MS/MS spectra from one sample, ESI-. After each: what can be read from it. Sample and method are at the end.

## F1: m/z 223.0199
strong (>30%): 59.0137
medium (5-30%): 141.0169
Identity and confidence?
Probably not a sample metabolite as such: salt cluster ion, C6H9O6Na2-. Confidence 0.97. It comes off at 698 s. CE 40.

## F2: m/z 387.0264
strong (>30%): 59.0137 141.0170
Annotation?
Probably not a sample metabolite as such: salt cluster ion, C10H15O10Na4-. Confidence 0.95. It comes off at 700 s. CE 40.

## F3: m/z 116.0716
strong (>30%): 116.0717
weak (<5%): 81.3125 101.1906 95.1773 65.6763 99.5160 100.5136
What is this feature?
Ion formula C5H10NO2-; adduct and structure open. A better scan would help confirm this. It comes off at 701 s. CE 40.

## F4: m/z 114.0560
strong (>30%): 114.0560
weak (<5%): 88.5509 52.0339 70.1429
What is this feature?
Ion formula C5H8NO2-; adduct and structure open. A better scan would help confirm this. It comes off at 701 s. CE 40.

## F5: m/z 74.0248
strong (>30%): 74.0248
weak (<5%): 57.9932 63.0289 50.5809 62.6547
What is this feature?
Ion formula C2H4NO2-; adduct and structure open. A better scan would help confirm this. It comes off at 701 s. CE 40.

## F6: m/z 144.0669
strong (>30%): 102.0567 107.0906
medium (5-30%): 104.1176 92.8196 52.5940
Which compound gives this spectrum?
Best ion formula, uncertain: C6H10NO3-. Some main peaks are unassigned, so the spectrum may be mixed. The spectrum may be mixed. It comes off at 703 s. CE 40.

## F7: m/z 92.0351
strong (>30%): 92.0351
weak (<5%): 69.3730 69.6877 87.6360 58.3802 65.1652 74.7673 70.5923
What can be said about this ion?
Best ion formula, uncertain: C2H6NO3-. Another ion of the same compound would help confirm this. It comes off at 703 s. CE 40.

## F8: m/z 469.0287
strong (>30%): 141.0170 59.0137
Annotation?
Probably not a sample metabolite as such: salt cluster ion, C12H18O12Na5-. Confidence 0.92. It comes off at 706 s. CE 40.

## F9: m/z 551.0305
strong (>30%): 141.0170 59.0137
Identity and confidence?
Probably not a sample metabolite as such: salt cluster ion, C14H21O14Na6-. Confidence 0.94. It comes off at 708 s. CE 40.

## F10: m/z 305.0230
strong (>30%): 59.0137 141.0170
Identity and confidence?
Probably not a sample metabolite as such: salt cluster ion, C8H12O8Na3-. Confidence 0.97. It comes off at 709 s. CE 40.

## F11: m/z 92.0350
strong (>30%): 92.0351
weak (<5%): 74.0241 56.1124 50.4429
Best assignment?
Best ion formula, uncertain: C2H6NO3-. Another ion of the same compound would help confirm this. It comes off at 714 s. CE 40.

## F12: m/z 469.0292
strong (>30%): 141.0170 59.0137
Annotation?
Probably not a sample metabolite as such: salt cluster ion, C12H18O12Na5-. Confidence 0.92. It comes off at 719 s. CE 40.

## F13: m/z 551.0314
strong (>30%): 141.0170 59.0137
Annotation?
Probably not a sample metabolite as such: salt cluster ion, C14H21O14Na6-. Confidence 0.94. It comes off at 719 s. CE 40.

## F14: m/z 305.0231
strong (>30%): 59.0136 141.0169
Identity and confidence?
Probably not a sample metabolite as such: salt cluster ion, C8H12O8Na3-. Confidence 0.97. It comes off at 721 s. CE 40.

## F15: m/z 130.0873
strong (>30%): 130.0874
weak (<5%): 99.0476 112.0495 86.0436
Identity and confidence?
Best ion formula, uncertain: C6H12NO2-. It comes off at 722 s. CE 40.

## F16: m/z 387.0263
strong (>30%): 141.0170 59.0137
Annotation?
Probably not a sample metabolite as such: salt cluster ion, C10H15O10Na4-. Confidence 0.95. It comes off at 722 s. CE 40.

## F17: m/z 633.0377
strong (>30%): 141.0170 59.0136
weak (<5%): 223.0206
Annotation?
Probably not a sample metabolite as such: salt cluster ion, C16H24O16Na7-. Confidence 0.83. It comes off at 729 s. CE 40.

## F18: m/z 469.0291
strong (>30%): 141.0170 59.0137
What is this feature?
Probably not a sample metabolite as such: salt cluster ion, C12H18O12Na5-. Confidence 0.92. It comes off at 730 s. CE 40.

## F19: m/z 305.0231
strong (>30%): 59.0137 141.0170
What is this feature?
Probably not a sample metabolite as such: salt cluster ion, C8H12O8Na3-. Confidence 0.97. It comes off at 732 s. CE 40.

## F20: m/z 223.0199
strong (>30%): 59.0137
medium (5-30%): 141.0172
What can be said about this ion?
Probably not a sample metabolite as such: salt cluster ion, C6H9O6Na2-. Confidence 0.97. It comes off at 732 s. CE 40.

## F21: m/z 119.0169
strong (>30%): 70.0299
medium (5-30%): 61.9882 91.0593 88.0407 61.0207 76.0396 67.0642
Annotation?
No confident formula. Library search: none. The spectrum may be mixed. It comes off at 732 s. CE 40.

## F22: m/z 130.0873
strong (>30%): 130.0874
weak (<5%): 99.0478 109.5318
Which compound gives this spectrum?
Best ion formula, uncertain: C6H12NO2-. A better scan would help confirm this. It comes off at 734 s. CE 40.

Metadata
Organism: Mus musculus
MS platform: Thermo Q Exactive Orbitrap
Material: embryonic stem cell derived eye organoids
Genotype: wild type
Extract: 80% methanol
Treatment: none (no isotopic labeling)
Strain: Rx-GFP knock-in EB5 embryonic stem cell line
This injection: chromatography: HILIC; XBridge BEH Amide (100 x 3.0mm, 3.5um)
Study: Natural abundance of isotopic metabolite detection in mouse eye orgnaoids.
